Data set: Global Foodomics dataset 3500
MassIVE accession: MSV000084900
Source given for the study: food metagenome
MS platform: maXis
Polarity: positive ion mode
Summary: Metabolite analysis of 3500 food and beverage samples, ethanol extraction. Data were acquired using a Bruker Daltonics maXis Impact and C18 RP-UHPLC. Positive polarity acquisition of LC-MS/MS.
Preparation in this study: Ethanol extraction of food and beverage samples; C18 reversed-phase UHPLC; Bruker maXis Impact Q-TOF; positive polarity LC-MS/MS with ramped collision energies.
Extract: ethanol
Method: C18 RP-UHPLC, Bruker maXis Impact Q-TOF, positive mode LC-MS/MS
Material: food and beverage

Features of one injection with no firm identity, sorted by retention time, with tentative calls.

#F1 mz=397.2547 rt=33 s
144.102|100.0 [C7H14NO2+]
145.105|10.6
195.111|43.4
237.130|4.8 [C6H17N6O4+]
254.159|64.0 [C11H20N5O2+]
255.165|6.4
Call: Ion formula probably C18H33N6O4+. Estimated probability 0.68.

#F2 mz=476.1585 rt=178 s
105.073|7.8 [C5H13S+]
115.056|4.6
133.064|21.7 [C9H9O+]
161.059|100.0 [C10H9O2+]
162.061|14.7
193.084|45.8 [C11H13O3+]
194.088|9.9
Call: Ion formula probably C20H30NO10S+. Estimated probability 0.69.

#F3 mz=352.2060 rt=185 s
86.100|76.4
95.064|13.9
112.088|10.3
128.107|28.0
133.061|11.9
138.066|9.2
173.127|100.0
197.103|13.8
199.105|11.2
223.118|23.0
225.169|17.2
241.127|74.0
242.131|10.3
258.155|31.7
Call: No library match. No confident formula.

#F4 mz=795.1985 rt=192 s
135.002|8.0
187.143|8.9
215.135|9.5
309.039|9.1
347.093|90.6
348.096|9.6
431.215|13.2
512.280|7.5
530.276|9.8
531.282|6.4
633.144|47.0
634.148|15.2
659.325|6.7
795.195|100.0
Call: Tentatively Kaempferol 3-sophoroside-7-glucoside, O=c1c(OC2OC(CO)C(O)C(O)C2OC2OC(CO)C(O)C(O)C2O)c(-c2ccc(O)cc2)oc2cc(OC3OC(CO)C(O)C(O)C3O)cc(O)c12 or a related isomer (C33H40O21, [M+Na]+). Estimated probability 0.56.
Possible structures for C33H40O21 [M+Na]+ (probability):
0.07 Kaempferol 3-sophoroside-7-glucoside, O=c1c(OC2OC(CO)C(O)C(O)C2OC2OC(CO)C(O)C(O)C2O)c(-c2ccc(O)cc2)oc2cc(OC3OC(CO)C(O)C(O)C3O)cc(O)c12
0.04 O=c1c(OC2OC(CO)C(O)C(O)C2O)c(-c2ccc(O)cc2)oc2cc(OC3OC(CO)C(O)C(O)C3OC3OC(CO)C(O)C(O)C3O)cc(O)c12
0.89 something else

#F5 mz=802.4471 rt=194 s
84.084|5.4
244.128|93.9
245.130|11.9
261.123|5.6
299.207|6.0 [C14H27N4O3+]
407.191|6.0
504.244|39.0
505.248|9.1
506.254|4.6
531.327|6.7
559.322|17.2
560.327|5.1
603.318|5.6
802.449|100.0 [C38H60N9O10+ (precursor)]
Call: Tentatively CC(NC(=O)C(N)CCCCN)C(=O)NC(C(=O)N1CCCC1C(=O)NC(Cc1ccc(O)cc1)C(=O)N1CCCC1C(=O)NC(CCC(N)=O)C(=O)O)C(C)C or a related isomer (C38H59N9O10, [M+H]+). Estimated probability 0.52.
Possible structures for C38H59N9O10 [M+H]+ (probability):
0.52 CC(NC(=O)C(N)CCCCN)C(=O)NC(C(=O)N1CCCC1C(=O)NC(Cc1ccc(O)cc1)C(=O)N1CCCC1C(=O)NC(CCC(N)=O)C(=O)O)C(C)C
0.04 CC(N)C(=O)NC(CCCCN)C(=O)NC(C(=O)N1CCCC1C(=O)NC(Cc1ccc(O)cc1)C(=O)N1CCCC1C(=O)NC(CCC(N)=O)C(=O)O)C(C)C (in silico)
0.44 something else

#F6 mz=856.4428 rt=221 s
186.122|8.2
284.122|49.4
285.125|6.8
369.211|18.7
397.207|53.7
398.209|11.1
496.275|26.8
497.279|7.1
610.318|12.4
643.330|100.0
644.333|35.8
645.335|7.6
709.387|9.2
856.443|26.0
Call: Ion C37H62N9O14+, likely [M+H]+ of C37H61N9O14; structure open. Class: Carboxylic acids and derivatives. Estimated probability 0.85.
Possible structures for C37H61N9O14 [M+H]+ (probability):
0.07 CCC(C)C(NC(=O)C(CCC(=O)O)NC(=O)CNC(=O)C1CCCN1C(=O)C(NC(=O)C(N)CC(N)=O)C(C)C)C(=O)NC(C(=O)NC(CCC(=O)O)C(=O)O)C(C)C (in silico)
0.04 CC(C)CC(NC(=O)C(CCC(=O)O)NC(=O)CNC(=O)C1CCCN1C(=O)C(NC(=O)C(N)CC(N)=O)C(C)C)C(=O)NC(C(=O)NC(CCC(=O)O)C(=O)O)C(C)C (in silico)
0.89 something else

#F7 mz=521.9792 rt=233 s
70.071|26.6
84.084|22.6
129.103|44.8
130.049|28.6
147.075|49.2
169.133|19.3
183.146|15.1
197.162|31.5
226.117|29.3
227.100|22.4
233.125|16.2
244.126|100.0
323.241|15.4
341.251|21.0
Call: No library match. No confident formula.

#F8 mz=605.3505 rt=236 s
86.100|30.7
159.112|97.5 [C7H15N2O2+]
160.116|10.8
173.127|48.0 [C8H17N2O2+]
187.106|100.0 [C8H15N2O3+]
201.122|59.8 [C9H17N2O3+]
219.132|17.8
255.170|11.2 [C13H23N2O3+]
296.196|11.0
300.189|36.7
369.210|53.0
370.215|10.2
387.221|24.7
482.293|12.5
Call: Tentatively CC(C)CC(NC(=O)C(CO)NC(=O)C(CC(C)C)NC(=O)C(NC(=O)C(N)CO)C(C)C)C(=O)NC(CO)C(=O)O or a related isomer (C26H48N6O10, [M+H]+). Estimated probability 0.51.
Possible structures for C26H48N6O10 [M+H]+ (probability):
0.18 CC(C)CC(NC(=O)C(CO)NC(=O)C(CC(C)C)NC(=O)C(NC(=O)C(N)CO)C(C)C)C(=O)NC(CO)C(=O)O
0.82 something else

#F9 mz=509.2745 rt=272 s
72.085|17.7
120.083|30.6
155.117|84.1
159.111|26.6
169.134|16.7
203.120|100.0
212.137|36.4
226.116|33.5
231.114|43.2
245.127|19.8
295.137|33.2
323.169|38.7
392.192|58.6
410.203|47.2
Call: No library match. Candidate ion formulas, none certain: C28H37N4O5+ (score 0.12, explains 84%).

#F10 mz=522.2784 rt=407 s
88.041|6.0
93.073|4.7
95.090|5.9
98.987|10.9
155.010|9.2 [C3H8O5P+]
173.018|12.4
184.072|100.0 [C5H15NO4P+]
185.074|5.2
263.233|8.5
337.271|76.6 [C21H37O3+]
338.275|20.5
350.262|11.4
481.234|4.4
Call: Tentatively the lipid LPS 18:2 (C24H44NO9P, [M+H]+). Estimated probability 0.68.

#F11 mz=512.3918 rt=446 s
102.093|9.5 [C5H12NO+]
123.116|18.8 [C9H15+]
124.121|6.7
135.115|7.4 [C10H15+]
184.071|12.1
255.230|47.6 [C16H31O2+]
256.233|7.8
312.288|100.0 [C19H38NO2+]
313.290|17.4
338.299|7.0
339.286|55.8 [C21H39O3+]
340.292|14.7
368.289|20.0
512.395|35.4 [C29H54NO6+ (precursor)]
Call: Ion formula probably C29H54NO6+. Estimated probability 0.85.

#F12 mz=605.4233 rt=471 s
135.004|4.3
465.358|7.6 [C28H49O5+]
489.230|2.7
605.423|100.0 [C30H62NaO10+ (precursor)]
Call: Tentatively Polidocanol, CCCCCCCCCCCCOCCOCCOCCOCCOCCOCCOCCOCCOCCO or a related isomer (C30H62O10, [M+Na]+). This ion alone may not settle the call. Estimated probability 0.51.

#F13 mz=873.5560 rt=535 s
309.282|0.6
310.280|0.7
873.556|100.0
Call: Ion formula probably C46H83NO12P+. What was isolated is the M+1 isotope of that ion. Estimated probability 0.55.

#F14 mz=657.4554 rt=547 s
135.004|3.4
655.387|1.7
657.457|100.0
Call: Ion C34H66NaO10+, likely [M+Na]+ of C34H66O10; structure open. This ion alone may not settle the call. Estimated probability 0.76.

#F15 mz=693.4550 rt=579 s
120.968|5.5
200.949|8.0
209.076|8.1 [C9H14NaO4+]
211.094|5.4
271.115|5.3
505.348|14.0
690.423|6.1
691.458|10.2
693.454|100.0 [C37H66NaO10+ (precursor)]
Call: Ion formula probably C37H66NaO10+.

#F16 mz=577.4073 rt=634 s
109.103|3.8 [C8H13+]
155.107|3.4 [C9H15O2+]
195.098|16.8 [C9H16NaO3+]
282.275|4.9
299.183|2.9
321.166|10.2 [C16H26NaO5+]
383.314|11.1
384.314|4.5
405.295|3.9
467.372|6.5
489.354|19.1
490.356|6.3
575.414|7.2
577.406|100.0 [C32H58NaO7+ (precursor)]
Call: Ion formula probably C32H58NaO7+.

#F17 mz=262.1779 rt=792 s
123.050|15.0
128.064|16.8
131.963|13.3
136.086|13.9
147.079|13.2 [C10H11O+]
149.059|26.4 [C9H9O2+]
161.095|35.2 [C11H13O+]
164.104|31.0
179.105|11.3 [C11H15O2+]
189.091|20.8 [C12H13O2+]
204.106|13.5
206.114|15.5
220.170|10.9 [C14H22NO+]
262.177|100.0 [C16H24NO2+ (precursor)]
Call: Ion formula C16H24NO2+; adduct and structure open. A better scan would help confirm this. Estimated probability 0.95.
